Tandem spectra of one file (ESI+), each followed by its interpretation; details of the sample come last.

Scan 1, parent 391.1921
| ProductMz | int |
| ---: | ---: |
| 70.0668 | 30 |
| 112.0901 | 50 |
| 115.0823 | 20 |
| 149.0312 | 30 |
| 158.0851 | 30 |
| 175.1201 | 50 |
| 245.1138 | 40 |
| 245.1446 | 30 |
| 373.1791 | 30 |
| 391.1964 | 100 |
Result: Mass differences fit H2O to 373.1791. Formula: undetermined. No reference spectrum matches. tR 6.7 min.

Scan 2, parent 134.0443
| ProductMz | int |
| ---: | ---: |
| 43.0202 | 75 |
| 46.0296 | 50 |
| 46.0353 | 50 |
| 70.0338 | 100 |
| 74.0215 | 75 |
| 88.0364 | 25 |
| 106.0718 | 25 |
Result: The ion is C4H8NO4+. Some main peaks are unassigned, so the spectrum may be mixed. tR 6.7 min.

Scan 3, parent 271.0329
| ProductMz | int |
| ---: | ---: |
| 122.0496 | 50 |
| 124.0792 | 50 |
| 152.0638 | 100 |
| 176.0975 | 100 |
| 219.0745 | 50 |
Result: Ion formula probably C8H12KN2O6+. Another ion of the same compound would help confirm this. Some main peaks are unassigned, so the spectrum may be mixed. tR 6.7 min.

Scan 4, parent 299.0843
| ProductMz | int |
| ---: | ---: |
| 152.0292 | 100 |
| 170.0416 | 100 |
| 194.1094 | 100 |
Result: Ion formula probably C10H16N2NaO7+. tR 6.7 min.

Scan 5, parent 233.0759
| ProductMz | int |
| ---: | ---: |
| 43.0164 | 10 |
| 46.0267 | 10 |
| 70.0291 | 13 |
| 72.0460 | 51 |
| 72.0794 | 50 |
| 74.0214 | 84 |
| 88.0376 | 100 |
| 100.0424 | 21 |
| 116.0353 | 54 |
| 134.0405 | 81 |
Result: C8H13N2O6+; most likely C8H12N2O6 as [M+H]+. No structure assigned. Some main peaks are unassigned, so the spectrum may be mixed. tR 6.7 min.

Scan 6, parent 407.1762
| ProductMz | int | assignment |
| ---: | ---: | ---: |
| 84.0428 | 75 |  |
| 87.0542 | 19 | C3H7N2O+ |
| 124.0369 | 37 |  |
| 126.0562 | 100 | C6H8NO2+ |
| 138.0494 | 37 |  |
| 145.0523 | 19 |  |
| 170.0398 | 75 |  |
| 186.0888 | 37 |  |
| 187.0696 | 56 | C7H11N2O4+ |
| 204.0921 | 75 |  |
Result: Ion formula probably C15H27N4O9+. Estimated probability 0.75. tR 6.7 min.

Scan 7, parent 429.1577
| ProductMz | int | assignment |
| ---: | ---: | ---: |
| 123.0545 | 10 | C6H7N2O+ |
| 143.0235 | 7 |  |
| 143.0336 | 7 |  |
| 209.0564 | 8 |  |
| 225.0824 | 5 |  |
| 226.0807 | 7 |  |
| 243.0915 | 15 | C5H15N4O7+ |
| 309.1204 | 24 | C13H17N4O5+ |
| 358.1265 | 24 | C14H20N3O8+ (loss of CH6NNaO) |
| 429.1568 | 100 | C15H26N4NaO9+ precursor |
Result: Ion formula probably C15H26N4NaO9+. Another ion of the same compound would help confirm this. Estimated probability 0.73. tR 6.7 min.

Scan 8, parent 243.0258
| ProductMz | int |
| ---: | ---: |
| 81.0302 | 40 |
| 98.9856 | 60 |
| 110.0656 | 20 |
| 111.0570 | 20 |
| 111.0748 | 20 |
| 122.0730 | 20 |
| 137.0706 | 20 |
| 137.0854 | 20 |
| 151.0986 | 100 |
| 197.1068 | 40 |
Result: Ion formula probably C6H12O8P+. Some main peaks are unassigned, so the spectrum may be mixed. tR 6.7 min.

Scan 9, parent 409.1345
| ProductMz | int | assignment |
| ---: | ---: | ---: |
| 86.0972 | 14 | C5H12N+ |
| 146.9832 | 45 | C4H4O4P+ |
| 206.0585 | 5 |  |
| 226.0704 | 100 | C10H12NO5+ |
| 350.0490 | 8 |  |
Result: C13H27N2NaO9P+; most likely C13H27N2O9P as [M+Na]+. No structure assigned. Estimated probability 0.83. tR 6.7 min.
Structure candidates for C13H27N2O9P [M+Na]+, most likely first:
15% CC(=O)NC1C(OP(=O)([O-])OCC[N+](C)(C)C)OC(CO)C(O)C1O (in silico)
85% something else

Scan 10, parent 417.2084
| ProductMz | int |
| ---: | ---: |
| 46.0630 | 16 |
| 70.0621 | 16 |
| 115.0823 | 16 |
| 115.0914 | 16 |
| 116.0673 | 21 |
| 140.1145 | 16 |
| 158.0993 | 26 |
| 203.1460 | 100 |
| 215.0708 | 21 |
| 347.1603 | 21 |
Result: Formula: undetermined. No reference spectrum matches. tR 6.7 min.

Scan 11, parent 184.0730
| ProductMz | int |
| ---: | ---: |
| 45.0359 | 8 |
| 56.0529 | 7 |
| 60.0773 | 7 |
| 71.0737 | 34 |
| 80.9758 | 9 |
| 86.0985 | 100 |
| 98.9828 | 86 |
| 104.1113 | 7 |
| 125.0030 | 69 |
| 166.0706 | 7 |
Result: The ion is C5H15NO4P+. This scan alone may not settle the call. Some main peaks are unassigned, so the spectrum may be mixed. tR 6.7 min.

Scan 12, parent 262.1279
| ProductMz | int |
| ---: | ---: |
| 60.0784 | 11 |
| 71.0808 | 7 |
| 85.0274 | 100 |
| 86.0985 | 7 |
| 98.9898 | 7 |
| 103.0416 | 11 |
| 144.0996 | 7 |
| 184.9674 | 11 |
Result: Candidate ion formulas, none certain: C11H20NO6+, score 0.46. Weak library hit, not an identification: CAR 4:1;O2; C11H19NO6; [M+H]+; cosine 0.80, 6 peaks. tR 6.7 min.

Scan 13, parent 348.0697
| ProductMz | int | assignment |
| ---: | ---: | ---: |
| 97.0296 | 8 | C5H5O2+ |
| 113.0652 | 8 |  |
| 136.0607 | 100 |  |
Result: Tentatively adenosine 5'-monophosphate, Nc1ncnc2c1ncn2C1OC(COP(=O)(O)O)C(O)C1O or a related isomer (C10H14N5O7P, [M+H]+). Estimated probability 0.52. tR 6.7 min.
Structure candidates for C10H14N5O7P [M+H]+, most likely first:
48% adenosine 5'-monophosphate, Nc1ncnc2c1ncn2C1OC(COP(=O)(O)O)C(O)C1O
7% 2'-Adenylic acid, Nc1ncnc2c1ncn2C1OC(CO)C(O)C1OP(=O)(O)O
3% 7-(5-O-phosphono-ribofuranosyl)-7H-purin-2-amine, N=c1nc2ncn(C3OC(COP(=O)(O)O)C(O)C3O)c2c[nH]1
42% something else

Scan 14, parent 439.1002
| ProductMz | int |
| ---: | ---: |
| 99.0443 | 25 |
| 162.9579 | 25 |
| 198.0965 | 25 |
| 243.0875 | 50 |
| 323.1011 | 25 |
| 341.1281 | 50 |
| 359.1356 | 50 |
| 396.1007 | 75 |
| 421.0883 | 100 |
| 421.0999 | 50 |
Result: The ion is C17H20N4O8P+. tR 6.7 min.

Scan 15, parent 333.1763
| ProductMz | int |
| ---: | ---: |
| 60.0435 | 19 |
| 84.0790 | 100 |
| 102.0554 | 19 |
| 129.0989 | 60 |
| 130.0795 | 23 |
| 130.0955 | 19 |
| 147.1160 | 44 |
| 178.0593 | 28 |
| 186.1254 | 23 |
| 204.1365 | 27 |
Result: Mass differences fit C8H13NO5 to 130.0955. Low-mass fragments fit 102.0554 C4H8NO2+, 60.0435 C2H6NO+. Formula: undetermined. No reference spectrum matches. tR 6.8 min.

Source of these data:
Source: Homo sapiens
Instrument: ABI Sciex 6600 TripleTOF
Material: Cultured cells
Genotype: wild type
Strain: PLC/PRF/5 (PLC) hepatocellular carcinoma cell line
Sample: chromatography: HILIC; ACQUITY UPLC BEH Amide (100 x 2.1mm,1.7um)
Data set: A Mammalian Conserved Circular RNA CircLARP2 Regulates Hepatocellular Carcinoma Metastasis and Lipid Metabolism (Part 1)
